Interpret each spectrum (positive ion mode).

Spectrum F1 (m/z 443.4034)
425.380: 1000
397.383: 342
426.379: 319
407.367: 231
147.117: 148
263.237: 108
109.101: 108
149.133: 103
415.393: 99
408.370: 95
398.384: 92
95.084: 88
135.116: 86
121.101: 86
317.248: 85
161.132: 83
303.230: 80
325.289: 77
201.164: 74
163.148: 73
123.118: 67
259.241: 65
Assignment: Losses from the precursor: NH3 to 426.379. Small ions: 149.133 C11H17+, 123.118 C9H15+. RT = 865 s

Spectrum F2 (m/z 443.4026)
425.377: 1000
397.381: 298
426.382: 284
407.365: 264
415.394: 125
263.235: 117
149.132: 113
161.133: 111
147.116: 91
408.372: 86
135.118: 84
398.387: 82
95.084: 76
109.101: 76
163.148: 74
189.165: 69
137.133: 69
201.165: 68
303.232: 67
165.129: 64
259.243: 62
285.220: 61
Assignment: Small ions: 137.133 C10H17+, 135.118 C10H15+. RT = 866 s

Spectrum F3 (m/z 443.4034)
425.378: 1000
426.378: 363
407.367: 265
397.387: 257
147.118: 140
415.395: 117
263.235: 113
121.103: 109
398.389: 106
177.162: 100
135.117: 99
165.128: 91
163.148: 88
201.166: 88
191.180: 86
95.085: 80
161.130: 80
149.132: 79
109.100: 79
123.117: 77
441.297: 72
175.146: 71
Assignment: Small ions: 123.117 C9H15+. RT = 866 s

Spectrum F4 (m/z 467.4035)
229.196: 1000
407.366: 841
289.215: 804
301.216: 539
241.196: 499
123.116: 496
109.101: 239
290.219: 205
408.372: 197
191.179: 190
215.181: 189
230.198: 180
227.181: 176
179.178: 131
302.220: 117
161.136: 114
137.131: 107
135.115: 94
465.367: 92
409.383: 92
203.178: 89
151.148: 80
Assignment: No annotation. RT = 869 s

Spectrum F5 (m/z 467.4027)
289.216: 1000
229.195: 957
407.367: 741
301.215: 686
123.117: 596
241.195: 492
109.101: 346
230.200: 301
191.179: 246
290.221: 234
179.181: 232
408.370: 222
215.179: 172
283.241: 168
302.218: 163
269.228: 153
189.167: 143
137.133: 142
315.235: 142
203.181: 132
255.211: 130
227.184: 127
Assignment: Small ions: 137.133 C10H17+. RT = 869 s

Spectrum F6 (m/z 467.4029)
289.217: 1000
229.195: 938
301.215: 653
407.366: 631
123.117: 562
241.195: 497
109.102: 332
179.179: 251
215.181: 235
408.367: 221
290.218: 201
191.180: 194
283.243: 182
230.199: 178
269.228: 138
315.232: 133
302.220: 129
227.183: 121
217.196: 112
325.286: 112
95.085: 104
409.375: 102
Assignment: Small ions: 123.117 C9H15+, 109.102 C8H13+. RT = 870 s

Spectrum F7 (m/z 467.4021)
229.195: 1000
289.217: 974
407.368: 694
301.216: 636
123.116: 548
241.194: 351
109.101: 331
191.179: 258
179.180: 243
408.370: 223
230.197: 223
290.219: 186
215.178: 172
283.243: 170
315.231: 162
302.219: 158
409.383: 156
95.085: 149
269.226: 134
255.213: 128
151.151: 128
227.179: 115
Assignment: Unassigned. RT = 871 s

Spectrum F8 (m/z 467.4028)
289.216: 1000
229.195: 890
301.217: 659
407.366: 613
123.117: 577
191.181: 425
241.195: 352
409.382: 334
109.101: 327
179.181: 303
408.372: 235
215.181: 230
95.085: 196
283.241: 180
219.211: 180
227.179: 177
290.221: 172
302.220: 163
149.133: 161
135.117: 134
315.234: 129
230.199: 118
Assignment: Small ions: 149.133 C11H17+. RT = 871 s

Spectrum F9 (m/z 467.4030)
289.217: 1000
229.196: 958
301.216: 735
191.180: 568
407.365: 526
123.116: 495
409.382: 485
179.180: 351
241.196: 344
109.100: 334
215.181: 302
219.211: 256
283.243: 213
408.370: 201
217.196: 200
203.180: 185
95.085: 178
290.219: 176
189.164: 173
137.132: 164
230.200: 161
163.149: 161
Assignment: Small ions: 163.149 C12H19+. RT = 872 s

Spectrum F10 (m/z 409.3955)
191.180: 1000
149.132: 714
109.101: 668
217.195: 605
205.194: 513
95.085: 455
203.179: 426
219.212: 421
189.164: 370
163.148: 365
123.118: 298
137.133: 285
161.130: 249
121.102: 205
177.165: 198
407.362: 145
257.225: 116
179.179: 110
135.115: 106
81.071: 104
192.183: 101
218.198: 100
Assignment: Small ions: 137.133 C10H17+, 123.118 C9H15+, 81.071 C6H9+. RT = 873 s

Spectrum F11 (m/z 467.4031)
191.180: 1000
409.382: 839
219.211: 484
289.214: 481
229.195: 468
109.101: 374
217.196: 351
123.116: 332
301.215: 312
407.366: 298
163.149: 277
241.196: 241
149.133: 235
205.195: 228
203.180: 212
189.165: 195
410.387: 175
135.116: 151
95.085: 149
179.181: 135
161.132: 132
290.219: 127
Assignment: Small ions: 163.149 C12H19+, 109.101 C8H13+. RT = 873 s

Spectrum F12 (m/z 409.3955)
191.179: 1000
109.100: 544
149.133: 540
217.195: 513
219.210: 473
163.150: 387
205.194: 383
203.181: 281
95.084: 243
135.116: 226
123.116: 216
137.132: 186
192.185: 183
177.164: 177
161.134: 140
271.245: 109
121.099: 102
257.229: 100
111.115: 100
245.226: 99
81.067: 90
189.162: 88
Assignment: Small ions: 149.133 C11H17+, 111.115 C8H15+. RT = 874 s

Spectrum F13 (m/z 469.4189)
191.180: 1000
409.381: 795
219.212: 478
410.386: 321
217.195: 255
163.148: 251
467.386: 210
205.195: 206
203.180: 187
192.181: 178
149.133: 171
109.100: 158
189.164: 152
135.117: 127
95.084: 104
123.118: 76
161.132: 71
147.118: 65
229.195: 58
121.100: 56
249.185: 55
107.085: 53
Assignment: Small ions: 163.148 C12H19+, 149.133 C11H17+, 123.118 C9H15+. Tentative formulas, best first: C31H53N2O+, score 0.11. RT = 875 s

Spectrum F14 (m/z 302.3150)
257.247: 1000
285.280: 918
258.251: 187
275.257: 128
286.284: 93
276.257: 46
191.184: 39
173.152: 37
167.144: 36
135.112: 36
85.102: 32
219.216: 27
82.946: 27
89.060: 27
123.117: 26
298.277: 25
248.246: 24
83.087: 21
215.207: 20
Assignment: Tentative formulas, best first: C17H40N3O+, score 0.16. RT = 875 s

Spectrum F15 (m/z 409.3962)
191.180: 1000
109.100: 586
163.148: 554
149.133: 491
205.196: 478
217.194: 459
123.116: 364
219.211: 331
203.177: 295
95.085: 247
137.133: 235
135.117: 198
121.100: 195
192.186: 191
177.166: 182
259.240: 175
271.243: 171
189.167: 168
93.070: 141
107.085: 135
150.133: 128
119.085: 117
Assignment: Small ions: 149.133 C11H17+, 137.133 C10H17+. RT = 876 s

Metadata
Source given for the study: eudicotyledons
Acquired on: Maxis II q-TOF
Preparation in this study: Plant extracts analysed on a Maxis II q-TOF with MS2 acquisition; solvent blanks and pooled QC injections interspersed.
Data set: Various plant parts
Tags: Euphorbia, LC-MS
